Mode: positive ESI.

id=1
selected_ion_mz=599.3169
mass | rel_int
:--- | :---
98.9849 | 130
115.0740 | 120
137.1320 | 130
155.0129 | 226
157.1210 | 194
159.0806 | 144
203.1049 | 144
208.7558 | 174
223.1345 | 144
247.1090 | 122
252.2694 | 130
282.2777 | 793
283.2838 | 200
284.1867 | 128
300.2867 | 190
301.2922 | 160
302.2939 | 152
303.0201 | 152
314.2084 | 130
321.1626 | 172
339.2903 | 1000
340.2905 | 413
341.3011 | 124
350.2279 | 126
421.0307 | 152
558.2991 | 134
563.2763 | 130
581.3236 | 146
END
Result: Tentative composition C27H52O12P+. This scan alone may not settle the call. Eluted at 6.6 min.

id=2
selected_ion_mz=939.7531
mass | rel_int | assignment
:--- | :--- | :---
184.0709 | 124 | 
323.2604 | 140 | 
327.2087 | 68 | 
336.9710 | 70 | 
339.1897 | 74 | 
339.2215 | 123 | 
341.2062 | 379 | 
342.2053 | 75 | 
343.1293 | 70 | 
343.2191 | 155 | 
345.2369 | 290 | 
357.2337 | 198 | 
381.2498 | 63 | 
505.0440 | 66 | 
520.3878 | 67 | 
559.7919 | 74 | 
577.4771 | 74 | 
581.0270 | 94 | 
584.4244 | 63 | C29H63NO8P+
635.4508 | 70 | 
636.4500 | 63 | 
637.4656 | 109 | 
639.4863 | 1000 | 
639.5792 | 104 | 
640.3057 | 63 | 
640.4886 | 382 | 
641.4871 | 256 | 
785.4238 | 63 | 
END
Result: Tentatively the lipid PC 46:4 (C54H100NO8P, [M+NH4]+). Eluted at 7.6 min.

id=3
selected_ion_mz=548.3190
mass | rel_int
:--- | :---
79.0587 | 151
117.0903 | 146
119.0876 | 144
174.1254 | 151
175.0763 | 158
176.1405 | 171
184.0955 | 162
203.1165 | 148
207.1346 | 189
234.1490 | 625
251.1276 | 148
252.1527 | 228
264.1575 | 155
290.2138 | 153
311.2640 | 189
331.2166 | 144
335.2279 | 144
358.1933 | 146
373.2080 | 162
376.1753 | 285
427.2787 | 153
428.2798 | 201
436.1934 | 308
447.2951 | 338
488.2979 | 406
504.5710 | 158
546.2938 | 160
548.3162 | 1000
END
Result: Precursor loses C2H4O2 to 488.2979. No confident formula. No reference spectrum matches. Eluted at 7.9 min.

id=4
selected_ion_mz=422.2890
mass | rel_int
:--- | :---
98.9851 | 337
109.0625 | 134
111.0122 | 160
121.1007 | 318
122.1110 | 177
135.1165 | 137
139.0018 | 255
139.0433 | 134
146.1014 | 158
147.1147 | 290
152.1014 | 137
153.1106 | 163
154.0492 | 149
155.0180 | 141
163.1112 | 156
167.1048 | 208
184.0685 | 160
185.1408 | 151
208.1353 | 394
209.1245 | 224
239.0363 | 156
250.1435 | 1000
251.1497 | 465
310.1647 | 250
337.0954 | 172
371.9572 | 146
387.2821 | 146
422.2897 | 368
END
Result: Tentative composition C24H40NO5+. Eluted at 7.9 min.

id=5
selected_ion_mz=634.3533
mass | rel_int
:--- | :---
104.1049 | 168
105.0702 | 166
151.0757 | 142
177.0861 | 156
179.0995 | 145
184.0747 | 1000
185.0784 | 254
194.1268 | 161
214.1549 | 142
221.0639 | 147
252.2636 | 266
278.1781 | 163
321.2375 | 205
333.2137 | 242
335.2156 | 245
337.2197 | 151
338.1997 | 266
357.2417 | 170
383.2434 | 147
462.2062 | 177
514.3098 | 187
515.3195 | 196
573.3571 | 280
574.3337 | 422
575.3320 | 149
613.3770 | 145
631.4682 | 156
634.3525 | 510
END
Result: Precursor loses C2H4O2 to 574.3337. Small ions: 105.0702 C8H9+. No confident formula. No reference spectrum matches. Eluted at 8.0 min.

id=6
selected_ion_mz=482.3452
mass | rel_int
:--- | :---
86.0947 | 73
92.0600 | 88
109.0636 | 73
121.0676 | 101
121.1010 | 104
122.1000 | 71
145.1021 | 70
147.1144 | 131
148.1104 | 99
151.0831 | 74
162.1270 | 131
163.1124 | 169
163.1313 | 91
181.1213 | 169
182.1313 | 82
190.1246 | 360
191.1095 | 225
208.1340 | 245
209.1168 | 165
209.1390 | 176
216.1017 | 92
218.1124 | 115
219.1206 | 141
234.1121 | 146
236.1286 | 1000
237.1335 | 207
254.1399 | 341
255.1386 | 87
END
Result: Small ions: 145.1021 C11H13+, 121.1010 C9H13+. No confident formula. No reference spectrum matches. Eluted at 8.8 min.

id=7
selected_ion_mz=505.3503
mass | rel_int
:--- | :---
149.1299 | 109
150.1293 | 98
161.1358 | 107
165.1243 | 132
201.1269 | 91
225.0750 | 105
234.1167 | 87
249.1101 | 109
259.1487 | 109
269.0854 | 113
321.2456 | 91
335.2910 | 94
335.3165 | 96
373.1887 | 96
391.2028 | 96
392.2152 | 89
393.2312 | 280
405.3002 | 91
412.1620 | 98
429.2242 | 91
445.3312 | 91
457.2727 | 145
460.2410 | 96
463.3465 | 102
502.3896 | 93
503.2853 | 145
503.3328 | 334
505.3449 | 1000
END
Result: Precursor loses C2H4O2 to 445.3312. No confident formula. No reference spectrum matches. Eluted at 9.5 min.

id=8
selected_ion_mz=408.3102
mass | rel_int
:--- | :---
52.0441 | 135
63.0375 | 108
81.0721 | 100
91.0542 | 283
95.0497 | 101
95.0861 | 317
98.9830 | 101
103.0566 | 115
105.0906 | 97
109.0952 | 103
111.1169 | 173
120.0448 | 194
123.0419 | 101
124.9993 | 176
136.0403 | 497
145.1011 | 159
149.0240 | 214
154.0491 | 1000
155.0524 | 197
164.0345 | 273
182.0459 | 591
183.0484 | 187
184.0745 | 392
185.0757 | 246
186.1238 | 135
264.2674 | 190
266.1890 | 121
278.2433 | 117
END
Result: Small ions: 145.1011 C11H13+, 111.1169 C8H15+, 105.0906 C5H13O2+, 95.0861 C7H11+, 91.0542 C7H7+. No confident formula. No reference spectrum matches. Eluted at 9.8 min.

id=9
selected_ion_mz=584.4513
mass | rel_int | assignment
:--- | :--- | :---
110.0621 | 226 | 
118.0855 | 216 | C5H12NO2+
138.0560 | 312 | C7H8NO2+
156.0647 | 970 | C7H10NO3+
157.0509 | 290 | C7H9O4+
175.0369 | 167 | 
184.0592 | 620 | C8H10NO4+
193.0517 | 227 | 
202.0733 | 617 | 
211.0579 | 272 | 
212.1282 | 1000 | C11H18NO3+
213.1290 | 265 | 
240.1227 | 416 | C12H18NO4+
258.1342 | 519 | C12H20NO5+
264.1618 | 175 | 
268.1894 | 353 | C15H26NO3+
285.1306 | 184 | 
296.1845 | 280 | C16H26NO4+
297.1914 | 212 | C13H29O7+
314.1967 | 231 | C16H28NO5+
342.2665 | 226 | C19H36NO4+
343.2671 | 182 | 
370.2611 | 310 | C20H36NO5+
371.2617 | 180 | 
398.3218 | 365 | 
413.2729 | 179 | 
426.3221 | 308 | C24H44NO5+ (C9H18O2 lost)
581.4264 | 177 | 
END
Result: Tentative composition C33H62NO7+. Eluted at 10.0 min.

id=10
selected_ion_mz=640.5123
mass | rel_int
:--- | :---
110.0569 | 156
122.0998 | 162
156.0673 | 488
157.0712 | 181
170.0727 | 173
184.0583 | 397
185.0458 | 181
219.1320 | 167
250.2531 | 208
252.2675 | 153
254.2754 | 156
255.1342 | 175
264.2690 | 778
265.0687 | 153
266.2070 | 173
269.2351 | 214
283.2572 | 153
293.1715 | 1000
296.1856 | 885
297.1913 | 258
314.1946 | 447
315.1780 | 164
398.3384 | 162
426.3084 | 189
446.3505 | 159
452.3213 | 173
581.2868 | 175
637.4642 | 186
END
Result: Tentative composition C37H70NO7+. The call may need more than this one scan. Eluted at 10.7 min.

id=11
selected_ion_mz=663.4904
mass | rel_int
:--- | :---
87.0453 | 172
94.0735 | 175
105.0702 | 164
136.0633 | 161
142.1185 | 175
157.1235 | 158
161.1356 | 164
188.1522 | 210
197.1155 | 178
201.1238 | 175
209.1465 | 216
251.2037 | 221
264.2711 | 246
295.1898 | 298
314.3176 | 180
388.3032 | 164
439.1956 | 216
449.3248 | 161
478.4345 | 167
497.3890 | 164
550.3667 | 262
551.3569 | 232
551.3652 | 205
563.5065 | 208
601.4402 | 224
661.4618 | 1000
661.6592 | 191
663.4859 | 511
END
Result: Small ions: 157.1235 C9H17O2+, 105.0702 C8H9+, 87.0453 C4H7O2+. No confident formula. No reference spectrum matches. Eluted at 11.1 min.

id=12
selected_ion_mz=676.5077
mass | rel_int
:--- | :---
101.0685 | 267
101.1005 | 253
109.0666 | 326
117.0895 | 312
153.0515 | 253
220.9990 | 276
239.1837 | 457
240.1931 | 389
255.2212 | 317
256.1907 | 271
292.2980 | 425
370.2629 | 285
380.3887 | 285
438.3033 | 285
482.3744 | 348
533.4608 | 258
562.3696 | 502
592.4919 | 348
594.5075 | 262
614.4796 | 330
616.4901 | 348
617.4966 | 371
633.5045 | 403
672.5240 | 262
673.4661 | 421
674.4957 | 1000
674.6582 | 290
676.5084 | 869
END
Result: Precursor loses HNCO to 633.5045, C2H4O2 to 616.4901. No confident formula. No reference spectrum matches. Eluted at 11.2 min.

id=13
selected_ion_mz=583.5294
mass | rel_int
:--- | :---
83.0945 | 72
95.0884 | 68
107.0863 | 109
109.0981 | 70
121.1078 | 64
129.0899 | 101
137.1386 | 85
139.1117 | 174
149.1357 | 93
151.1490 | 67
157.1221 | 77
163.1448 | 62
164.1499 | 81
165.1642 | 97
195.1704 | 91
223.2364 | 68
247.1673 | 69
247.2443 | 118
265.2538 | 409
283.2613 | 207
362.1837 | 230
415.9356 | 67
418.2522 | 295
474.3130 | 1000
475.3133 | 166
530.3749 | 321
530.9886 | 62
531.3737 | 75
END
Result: Tentative composition C36H71O5+. Some main peaks are unassigned, so the spectrum may be mixed. Eluted at 11.8 min.

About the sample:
Species named by the depositors: Homo sapiens
Acquired on: maXis
Preparation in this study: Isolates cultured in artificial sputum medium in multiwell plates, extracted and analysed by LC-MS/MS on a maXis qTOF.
Medium: artificial sputum medium
Material: culture
Study: CF Strains ASM Media
